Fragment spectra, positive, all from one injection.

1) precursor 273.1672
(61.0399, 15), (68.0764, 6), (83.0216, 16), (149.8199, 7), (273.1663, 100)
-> Ion formula C12H26NaO5+; adduct and structure open. This ion alone may not settle the call. Elutes at 2.9 min.

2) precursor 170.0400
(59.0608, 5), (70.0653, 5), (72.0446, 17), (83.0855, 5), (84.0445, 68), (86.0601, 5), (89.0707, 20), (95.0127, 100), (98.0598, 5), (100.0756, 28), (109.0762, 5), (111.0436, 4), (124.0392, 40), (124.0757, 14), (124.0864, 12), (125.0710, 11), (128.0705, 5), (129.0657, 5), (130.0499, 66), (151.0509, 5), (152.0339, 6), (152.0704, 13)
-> Low-mass fragments fit 95.0127 C5H3O2+, 84.0445 C4H6NO+. Formula: undetermined. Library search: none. Elutes at 8.3 min.

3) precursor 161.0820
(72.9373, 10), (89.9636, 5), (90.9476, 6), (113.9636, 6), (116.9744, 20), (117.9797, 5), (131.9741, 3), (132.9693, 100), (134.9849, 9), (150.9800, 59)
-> Reads as inorganic or metal-containing ion. Elutes at 0.0 min.

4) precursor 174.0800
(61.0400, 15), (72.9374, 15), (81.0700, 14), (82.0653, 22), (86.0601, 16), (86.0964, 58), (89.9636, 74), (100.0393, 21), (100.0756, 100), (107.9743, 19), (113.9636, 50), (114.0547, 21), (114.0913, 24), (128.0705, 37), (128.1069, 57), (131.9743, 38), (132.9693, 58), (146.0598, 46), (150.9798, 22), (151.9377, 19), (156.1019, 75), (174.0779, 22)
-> Low-mass fragments fit 86.0964 C5H12N+, 82.0653 C5H8N+, 81.0700 C6H9+. Formula: undetermined. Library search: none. Elutes at 1.2 min.

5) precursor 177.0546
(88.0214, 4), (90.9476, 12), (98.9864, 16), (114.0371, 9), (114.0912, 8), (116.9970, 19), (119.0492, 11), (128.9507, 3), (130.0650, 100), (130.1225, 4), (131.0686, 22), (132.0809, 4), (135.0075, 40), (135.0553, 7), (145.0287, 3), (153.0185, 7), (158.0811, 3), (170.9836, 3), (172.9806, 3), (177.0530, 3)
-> Tentative composition C10H9O3+. May be an in-source fragment. Much of the strong signal is not assigned to this ion. Elutes at 4.0 min.

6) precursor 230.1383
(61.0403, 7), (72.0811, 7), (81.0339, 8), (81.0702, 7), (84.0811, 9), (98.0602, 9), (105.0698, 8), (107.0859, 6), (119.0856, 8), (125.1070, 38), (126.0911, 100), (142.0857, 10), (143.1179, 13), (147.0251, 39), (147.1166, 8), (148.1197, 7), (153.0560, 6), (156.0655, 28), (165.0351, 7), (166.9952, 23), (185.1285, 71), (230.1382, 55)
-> Tentative composition C11H20NO4+. This spectrum alone may not be enough to confirm it. Much of the strong signal is not assigned to this ion. Elutes at 4.1 min.

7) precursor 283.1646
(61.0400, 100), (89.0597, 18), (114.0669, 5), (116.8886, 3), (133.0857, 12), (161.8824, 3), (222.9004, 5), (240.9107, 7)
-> Low-mass fragments fit 133.0857 C6H13O3+, 89.0597 C4H9O2+. Formula candidates: C14H23N2O4+ 0.74. The first would be C14H22N2O4 as [M+H]+. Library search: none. Elutes at 1.5 min.

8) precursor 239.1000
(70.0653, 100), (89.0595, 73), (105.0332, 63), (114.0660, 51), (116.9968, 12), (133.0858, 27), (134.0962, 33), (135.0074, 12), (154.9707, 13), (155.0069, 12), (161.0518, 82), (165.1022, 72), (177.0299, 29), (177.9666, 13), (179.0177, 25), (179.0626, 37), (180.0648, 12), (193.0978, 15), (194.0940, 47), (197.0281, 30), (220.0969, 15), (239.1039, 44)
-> Low-mass fragments fit 133.0858 C6H13O3+, 114.0660 C4H8N3O+, 89.0595 C4H9O2+, 70.0653 C4H8N+. Formula: undetermined. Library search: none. Elutes at 3.0 min.

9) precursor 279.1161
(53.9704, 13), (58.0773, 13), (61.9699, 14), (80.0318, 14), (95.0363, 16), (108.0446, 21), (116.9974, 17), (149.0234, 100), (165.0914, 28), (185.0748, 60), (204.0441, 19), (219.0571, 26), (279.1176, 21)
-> Low-mass fragments fit 165.0914 C10H13O2+, 108.0446 C6H6NO+. Formula: undetermined. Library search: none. Elutes at 3.7 min.

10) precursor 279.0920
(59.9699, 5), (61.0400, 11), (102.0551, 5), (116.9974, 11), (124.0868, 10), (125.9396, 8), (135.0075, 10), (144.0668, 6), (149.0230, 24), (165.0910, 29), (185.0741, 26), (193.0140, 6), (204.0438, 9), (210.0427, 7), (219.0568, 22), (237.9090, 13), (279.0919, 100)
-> Low-mass fragments fit 124.0868 C6H10N3+. Formula: undetermined. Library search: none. Elutes at 0.4 min.

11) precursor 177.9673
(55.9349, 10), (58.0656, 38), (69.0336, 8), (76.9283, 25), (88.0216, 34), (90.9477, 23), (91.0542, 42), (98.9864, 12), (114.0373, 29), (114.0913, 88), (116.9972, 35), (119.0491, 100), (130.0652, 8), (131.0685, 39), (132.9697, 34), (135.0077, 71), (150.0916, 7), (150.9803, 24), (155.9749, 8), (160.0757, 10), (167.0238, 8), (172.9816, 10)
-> Formula: undetermined. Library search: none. Elutes at 5.0 min.

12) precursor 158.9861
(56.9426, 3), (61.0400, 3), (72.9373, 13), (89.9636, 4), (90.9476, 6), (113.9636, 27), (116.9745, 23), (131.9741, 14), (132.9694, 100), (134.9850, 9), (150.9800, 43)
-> Reads as inorganic or metal-containing ion. Elutes at 12.0 min.

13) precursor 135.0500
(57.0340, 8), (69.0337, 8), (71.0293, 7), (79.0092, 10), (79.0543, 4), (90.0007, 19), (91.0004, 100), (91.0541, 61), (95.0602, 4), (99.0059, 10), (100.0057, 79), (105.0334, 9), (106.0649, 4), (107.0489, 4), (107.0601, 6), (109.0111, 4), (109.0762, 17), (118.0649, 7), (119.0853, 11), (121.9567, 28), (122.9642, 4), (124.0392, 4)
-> Formula: undetermined. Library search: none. Elutes at 7.9 min.

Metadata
Instrument: Q Exactive
Sample metadata: run type: blank; method: C18 RP-UHPLC positive mode, Q Exactive
Data set: SEED Grants - - Urine
Accession: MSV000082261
